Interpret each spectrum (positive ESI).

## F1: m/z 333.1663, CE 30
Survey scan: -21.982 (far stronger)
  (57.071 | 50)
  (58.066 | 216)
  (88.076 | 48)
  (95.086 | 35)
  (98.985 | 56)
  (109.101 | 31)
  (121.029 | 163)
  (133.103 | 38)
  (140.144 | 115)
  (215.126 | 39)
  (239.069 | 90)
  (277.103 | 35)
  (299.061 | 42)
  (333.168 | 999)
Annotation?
Likely formula C17H26O5 ([M+Na]+, ion C17H26NaO5+). This ion alone may not settle the call. (p = 0.78). Observed at 13.7 min.
Fragment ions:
333.168 = precursor
215.126 = C9H20NaO4+
133.103 = C10H13+
121.029 = C7H5O2+
109.101 = C8H13+
95.086 = C7H11+
57.071 = C4H9+

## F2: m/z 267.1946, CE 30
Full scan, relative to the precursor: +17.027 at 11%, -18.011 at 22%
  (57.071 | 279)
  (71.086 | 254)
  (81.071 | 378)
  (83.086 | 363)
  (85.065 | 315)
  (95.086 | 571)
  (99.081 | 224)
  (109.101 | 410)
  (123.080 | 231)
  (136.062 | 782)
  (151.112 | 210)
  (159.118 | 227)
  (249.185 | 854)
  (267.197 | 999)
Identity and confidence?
Composition C16H27O3+; not identified further. (p = 1.00). Observed at 13.7 min.
Fragment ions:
267.197 = precursor
151.112 = C10H15O+
123.080 = C8H11O+
109.101 = C8H13+
99.081 = C6H11O+
95.086 = C7H11+
85.065 = C5H9O+
83.086 = C6H11+
81.071 = C6H9+
71.086 = C5H11+
57.071 = C4H9+

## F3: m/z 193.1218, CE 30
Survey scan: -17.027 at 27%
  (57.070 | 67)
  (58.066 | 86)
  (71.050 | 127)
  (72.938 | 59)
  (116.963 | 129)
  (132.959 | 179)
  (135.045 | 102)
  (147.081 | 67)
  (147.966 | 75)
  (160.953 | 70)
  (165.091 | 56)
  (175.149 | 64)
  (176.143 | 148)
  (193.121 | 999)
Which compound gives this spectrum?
Losses from the precursor: C2H4 to 165.091, C2H6O to 147.081. Low-mass fragments fit 57.070 C4H9+. Observed at 13.7 min.

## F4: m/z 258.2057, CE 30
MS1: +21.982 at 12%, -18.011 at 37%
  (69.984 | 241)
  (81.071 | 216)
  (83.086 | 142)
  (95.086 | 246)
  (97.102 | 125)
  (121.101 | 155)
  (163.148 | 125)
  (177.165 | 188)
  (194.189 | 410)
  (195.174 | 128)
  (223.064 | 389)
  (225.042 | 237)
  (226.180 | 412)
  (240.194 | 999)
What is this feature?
Composition C14H28NO3+; not identified further. Observed at 13.7 min.

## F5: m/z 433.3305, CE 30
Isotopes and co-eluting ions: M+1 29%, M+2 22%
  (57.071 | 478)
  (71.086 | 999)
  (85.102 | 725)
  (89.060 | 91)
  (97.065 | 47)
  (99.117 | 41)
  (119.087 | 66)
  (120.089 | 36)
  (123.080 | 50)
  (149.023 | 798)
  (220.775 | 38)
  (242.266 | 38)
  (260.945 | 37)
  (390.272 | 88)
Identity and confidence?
Likely formula C27H44O4 ([M+H]+, ion C27H45O4+). (p = 0.90). Observed at 13.7 min.
Candidates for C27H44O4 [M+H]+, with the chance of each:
CC(C)CCCCCCCOC(=O)c1ccccc1C(=O)OCCCCCCC(C)C 0.14
2-O-decyl 1-O-nonyl benzene-1,2-dicarboxylate, CCCCCCCCCCOC(=O)c1ccccc1C(=O)OCCCCCCCCC 0.09
not listed 0.77
Fragment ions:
149.023 = C8H5O3+
123.080 = C8H11O+
119.087 = C9H11+
99.117 = C7H15+
97.065 = C6H9O+
85.102 = C6H13+
71.086 = C5H11+
57.071 = C4H9+

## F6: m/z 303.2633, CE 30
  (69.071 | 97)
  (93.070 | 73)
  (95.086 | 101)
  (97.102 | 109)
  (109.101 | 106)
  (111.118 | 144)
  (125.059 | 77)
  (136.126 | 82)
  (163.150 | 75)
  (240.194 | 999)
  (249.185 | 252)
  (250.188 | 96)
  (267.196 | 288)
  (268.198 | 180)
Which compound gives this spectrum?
Low-mass fragments fit 111.118 C8H15+, 97.102 C7H13+, 95.086 C7H11+, 93.070 C7H9+, 69.071 C5H9+. Observed at 13.7 min.

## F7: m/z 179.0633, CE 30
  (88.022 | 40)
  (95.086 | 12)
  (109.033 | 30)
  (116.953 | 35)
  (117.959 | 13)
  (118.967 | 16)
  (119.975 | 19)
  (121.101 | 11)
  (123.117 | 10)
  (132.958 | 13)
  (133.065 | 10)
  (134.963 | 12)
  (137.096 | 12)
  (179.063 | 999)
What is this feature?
Not annotated. Observed at 13.7 min.

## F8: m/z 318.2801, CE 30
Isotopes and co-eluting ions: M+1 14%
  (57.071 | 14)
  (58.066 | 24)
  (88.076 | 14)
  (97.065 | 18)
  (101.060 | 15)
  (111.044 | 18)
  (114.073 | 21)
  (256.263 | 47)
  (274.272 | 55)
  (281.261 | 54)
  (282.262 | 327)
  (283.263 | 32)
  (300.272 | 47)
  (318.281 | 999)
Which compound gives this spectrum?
Losses from the precursor: H2O to 300.272. Low-mass fragments fit 111.044 C6H7O2+, 97.065 C6H9O+. Observed at 13.8 min.

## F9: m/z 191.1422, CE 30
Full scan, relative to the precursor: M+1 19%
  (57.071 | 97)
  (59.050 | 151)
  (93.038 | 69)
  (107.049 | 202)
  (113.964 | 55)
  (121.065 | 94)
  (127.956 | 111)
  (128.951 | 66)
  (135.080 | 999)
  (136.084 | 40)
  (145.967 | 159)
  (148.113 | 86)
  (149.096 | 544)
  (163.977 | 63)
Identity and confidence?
Likely formula C13H18O ([M+H]+, ion C13H19O+). (p = 0.79). Observed at 13.8 min.
Fragment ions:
135.080 = C9H11O+
121.065 = C8H9O+
107.049 = C7H7O+
59.050 = C3H7O+
57.071 = C4H9+

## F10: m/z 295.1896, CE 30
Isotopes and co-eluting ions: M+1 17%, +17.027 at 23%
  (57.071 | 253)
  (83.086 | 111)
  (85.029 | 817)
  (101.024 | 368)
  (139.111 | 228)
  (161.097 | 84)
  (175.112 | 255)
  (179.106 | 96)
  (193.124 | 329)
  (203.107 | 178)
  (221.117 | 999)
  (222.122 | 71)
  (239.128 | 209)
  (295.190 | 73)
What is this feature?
Likely formula C17H26O4 ([M+H]+, ion C17H27O4+). (p = 0.88). Observed at 13.8 min.
Fragment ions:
295.190 = precursor
239.128 = C13H19O4+
221.117 = C13H17O3+
193.124 = C12H17O2+
175.112 = C12H15O+
161.097 = C11H13O+
139.111 = C9H15O+
101.024 = C4H5O3+
85.029 = C4H5O2+
83.086 = C6H11+
57.071 = C4H9+

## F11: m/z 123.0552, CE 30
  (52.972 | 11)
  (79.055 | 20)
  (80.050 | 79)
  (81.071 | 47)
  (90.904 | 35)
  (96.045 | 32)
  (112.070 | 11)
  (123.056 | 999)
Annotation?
[M+H]+ of C6H6N2O, probably Nicotinamide, NC(=O)c1cccnc1. Observed at 13.8 min.

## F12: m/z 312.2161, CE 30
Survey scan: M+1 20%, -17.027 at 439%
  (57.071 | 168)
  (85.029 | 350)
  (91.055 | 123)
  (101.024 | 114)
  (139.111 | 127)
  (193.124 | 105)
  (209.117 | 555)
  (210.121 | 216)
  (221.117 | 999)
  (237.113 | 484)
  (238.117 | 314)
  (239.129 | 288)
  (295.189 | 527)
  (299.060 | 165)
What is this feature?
Likely formula C17H26O4 ([M+NH4]+, ion C17H30NO4+). Observed at 13.8 min.

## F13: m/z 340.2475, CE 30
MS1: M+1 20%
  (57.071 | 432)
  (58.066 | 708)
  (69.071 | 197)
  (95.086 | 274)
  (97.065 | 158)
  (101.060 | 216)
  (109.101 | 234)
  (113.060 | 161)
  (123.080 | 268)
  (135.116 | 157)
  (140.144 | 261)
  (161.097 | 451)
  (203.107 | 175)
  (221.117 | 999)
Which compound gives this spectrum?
Composition C19H34NO4+; not identified further. (p = 0.95). Observed at 13.8 min.
Fragment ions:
161.097 = C11H13O+
123.080 = C8H11O+
113.060 = C6H9O2+
109.101 = C8H13+
101.060 = C5H9O2+
97.065 = C6H9O+
95.086 = C7H11+
69.071 = C5H9+
57.071 = C4H9+

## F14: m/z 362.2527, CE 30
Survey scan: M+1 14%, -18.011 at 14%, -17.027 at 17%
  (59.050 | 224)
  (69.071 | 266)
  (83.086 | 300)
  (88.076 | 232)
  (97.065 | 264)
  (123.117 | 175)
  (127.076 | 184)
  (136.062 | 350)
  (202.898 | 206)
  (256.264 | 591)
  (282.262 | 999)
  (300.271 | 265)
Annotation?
Tentative composition C18H36NO6+. A better scan would help confirm this. (p = 0.78). Observed at 13.8 min.
Fragment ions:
256.264 = C16H34NO+
127.076 = C7H11O2+
123.117 = C9H15+
97.065 = C6H9O+
88.076 = C4H10NO+
83.086 = C6H11+
69.071 = C5H9+
59.050 = C3H7O+

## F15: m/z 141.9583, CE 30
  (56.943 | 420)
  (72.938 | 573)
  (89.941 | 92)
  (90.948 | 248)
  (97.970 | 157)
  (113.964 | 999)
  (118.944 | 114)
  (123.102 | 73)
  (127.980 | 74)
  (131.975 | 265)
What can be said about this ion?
Likely inorganic or metal-containing ion. (p = 0.80). Observed at 13.8 min.

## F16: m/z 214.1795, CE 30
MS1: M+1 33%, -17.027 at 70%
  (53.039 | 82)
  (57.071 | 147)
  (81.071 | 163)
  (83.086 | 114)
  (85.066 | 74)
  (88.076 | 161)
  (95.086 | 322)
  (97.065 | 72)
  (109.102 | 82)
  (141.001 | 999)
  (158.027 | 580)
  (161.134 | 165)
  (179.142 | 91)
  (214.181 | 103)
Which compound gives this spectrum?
Low-mass fragments fit 109.102 C8H13+, 97.065 C6H9O+, 95.086 C7H11+, 88.076 C4H10NO+, 85.066 C5H9O+, 83.086 C6H11+, 81.071 C6H9+. Observed at 13.8 min.

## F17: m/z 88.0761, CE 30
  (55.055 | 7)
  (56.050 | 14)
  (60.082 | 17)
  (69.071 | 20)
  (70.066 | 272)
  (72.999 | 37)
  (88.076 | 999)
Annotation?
Losses from the precursor: H2O to 70.066. Low-mass fragments fit 56.050 C3H6N+. Observed at 13.8 min.

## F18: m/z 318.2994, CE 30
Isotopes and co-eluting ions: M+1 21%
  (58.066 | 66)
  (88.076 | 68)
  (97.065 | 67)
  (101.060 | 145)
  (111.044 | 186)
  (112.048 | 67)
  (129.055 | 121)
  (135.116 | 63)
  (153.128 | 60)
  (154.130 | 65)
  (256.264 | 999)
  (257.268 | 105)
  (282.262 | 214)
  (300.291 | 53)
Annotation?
Ranked ion formulas (unconfirmed): C18H40NO3+ (64% of fragment height). If C18H40NO3+: assigned ions: 300.291 C18H38NO2+, 256.264 C16H34NO+, 153.128 C10H17O+, 101.060 C5H9O2+, 97.065 C6H9O+, 88.076 C4H10NO+, 58.066 C3H8N+. Observed at 13.9 min.

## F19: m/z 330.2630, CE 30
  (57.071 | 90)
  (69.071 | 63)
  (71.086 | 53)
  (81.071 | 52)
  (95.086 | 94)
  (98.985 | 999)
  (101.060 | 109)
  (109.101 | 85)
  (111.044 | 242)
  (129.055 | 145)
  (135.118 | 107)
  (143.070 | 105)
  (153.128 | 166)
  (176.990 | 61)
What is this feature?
Likely formula C18H32O4 ([M+NH4]+, ion C18H36NO4+). Some main peaks are unassigned, so the spectrum may be mixed. Observed at 13.9 min.

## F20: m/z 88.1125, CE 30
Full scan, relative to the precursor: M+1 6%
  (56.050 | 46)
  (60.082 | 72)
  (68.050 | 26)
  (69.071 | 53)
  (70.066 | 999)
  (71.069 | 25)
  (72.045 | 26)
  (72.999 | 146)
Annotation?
No confident match or formula. Observed at 13.9 min.

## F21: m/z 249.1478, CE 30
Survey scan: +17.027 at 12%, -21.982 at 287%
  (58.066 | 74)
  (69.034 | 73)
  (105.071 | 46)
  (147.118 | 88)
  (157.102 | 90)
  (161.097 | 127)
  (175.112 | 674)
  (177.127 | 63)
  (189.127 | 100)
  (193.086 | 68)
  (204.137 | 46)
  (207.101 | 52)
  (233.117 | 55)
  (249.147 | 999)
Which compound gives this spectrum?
Losses from the precursor: C4H8 to 193.086. Low-mass fragments fit 157.102 C12H13+, 147.118 C11H15+, 105.071 C8H9+, 69.034 C4H5O+. Observed at 13.9 min.

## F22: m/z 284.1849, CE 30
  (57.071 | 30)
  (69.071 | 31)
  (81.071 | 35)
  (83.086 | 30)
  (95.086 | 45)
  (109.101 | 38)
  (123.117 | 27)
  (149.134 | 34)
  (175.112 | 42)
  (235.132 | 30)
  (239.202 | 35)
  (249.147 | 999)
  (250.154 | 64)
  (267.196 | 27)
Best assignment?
Likely formula C15H22O4 ([M+NH4]+, ion C15H26NO4+). Observed at 13.9 min.

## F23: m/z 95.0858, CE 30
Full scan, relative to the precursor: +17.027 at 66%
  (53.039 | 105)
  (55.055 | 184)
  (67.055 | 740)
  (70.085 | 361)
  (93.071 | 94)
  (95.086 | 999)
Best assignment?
Losses from the precursor: C2H4 to 67.055, C3H6 to 53.039. Low-mass fragments fit 93.071 C7H9+. Observed at 13.9 min.

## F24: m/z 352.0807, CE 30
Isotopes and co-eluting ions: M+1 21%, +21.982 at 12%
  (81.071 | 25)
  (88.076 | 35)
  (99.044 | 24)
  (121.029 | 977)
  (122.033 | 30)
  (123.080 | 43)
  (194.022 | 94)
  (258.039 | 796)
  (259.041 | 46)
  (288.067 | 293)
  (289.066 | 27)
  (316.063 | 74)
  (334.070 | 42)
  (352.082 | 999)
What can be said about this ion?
Tentative composition C19H14NO6+. (p = 0.66). Observed at 13.9 min.
Fragment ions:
352.082 = precursor
316.063 = C19H10NO4+
288.067 = C18H10NO3+
121.029 = C7H5O2+

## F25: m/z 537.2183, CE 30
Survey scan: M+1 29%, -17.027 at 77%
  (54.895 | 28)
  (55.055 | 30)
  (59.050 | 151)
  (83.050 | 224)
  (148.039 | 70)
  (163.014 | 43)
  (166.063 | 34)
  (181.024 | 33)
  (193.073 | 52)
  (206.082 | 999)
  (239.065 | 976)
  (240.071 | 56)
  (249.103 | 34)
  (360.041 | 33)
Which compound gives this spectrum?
Low-mass fragments fit 83.050 C5H7O+, 59.050 C3H7O+. Ranked ion formulas (unconfirmed): C24H33N4O10+ (85% of fragment height). Observed at 13.9 min.

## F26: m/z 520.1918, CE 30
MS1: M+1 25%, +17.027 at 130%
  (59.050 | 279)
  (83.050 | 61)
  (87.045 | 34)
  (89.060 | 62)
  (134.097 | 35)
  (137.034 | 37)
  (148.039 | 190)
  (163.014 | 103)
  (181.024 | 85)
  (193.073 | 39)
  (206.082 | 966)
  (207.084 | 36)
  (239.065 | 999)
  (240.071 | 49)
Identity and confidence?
Low-mass fragments fit 89.060 C4H9O2+, 83.050 C5H7O+. Observed at 13.9 min.

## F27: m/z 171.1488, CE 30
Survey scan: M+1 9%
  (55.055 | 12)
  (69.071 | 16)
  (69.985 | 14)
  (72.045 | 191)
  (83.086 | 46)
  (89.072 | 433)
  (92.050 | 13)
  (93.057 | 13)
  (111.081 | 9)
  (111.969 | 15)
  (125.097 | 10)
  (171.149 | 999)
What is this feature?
[M+H]+ of C9H18N2O; best candidate, uncertain: 3-Cyclohexyl-1,1-dimethylurea, CN(C)C(=O)NC1CCCCC1. (p = 0.65). Observed at 13.9 min.
Candidates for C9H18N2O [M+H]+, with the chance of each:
3-Cyclohexyl-1,1-dimethylurea, CN(C)C(=O)NC1CCCCC1 0.65
not listed 0.35
Fragment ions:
171.149 = precursor
89.072 = C3H9N2O+
83.086 = C6H11+
72.045 = C3H6NO+

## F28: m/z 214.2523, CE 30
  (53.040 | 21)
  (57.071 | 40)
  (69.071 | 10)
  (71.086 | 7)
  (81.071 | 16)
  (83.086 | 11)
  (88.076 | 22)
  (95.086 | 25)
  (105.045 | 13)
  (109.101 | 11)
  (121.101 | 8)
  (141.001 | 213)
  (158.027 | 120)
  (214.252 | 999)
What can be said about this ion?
Tentative composition C14H32N+. Observed at 13.9 min.

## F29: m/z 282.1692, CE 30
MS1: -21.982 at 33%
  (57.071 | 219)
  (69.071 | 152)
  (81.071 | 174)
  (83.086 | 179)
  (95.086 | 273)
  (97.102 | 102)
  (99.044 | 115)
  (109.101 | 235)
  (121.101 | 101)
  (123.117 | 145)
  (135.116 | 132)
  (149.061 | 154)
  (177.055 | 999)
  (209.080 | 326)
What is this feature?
Likely formula C15H20O4 ([M+NH4]+, ion C15H24NO4+). (p = 0.97). Observed at 13.9 min.
Fragment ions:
149.061 = C9H9O2+
123.117 = C9H15+
121.101 = C9H13+
109.101 = C8H13+
99.044 = C5H7O2+
97.102 = C7H13+
95.086 = C7H11+
83.086 = C6H11+
81.071 = C6H9+
69.071 = C5H9+
57.071 = C4H9+

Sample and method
Sample origin: Homo sapiens
Acquired on: Agilent 6545 QTOF
Sample metadata: material: breast cancer cells; strain: MDA-MB-231; extract: 80% methanol; genotype: control (empty vector); chromatography: Reversed phase; Agilent InfityLab Poroshell 120 SB-C18 (100 x 2.1mm, 2.7um)
Study: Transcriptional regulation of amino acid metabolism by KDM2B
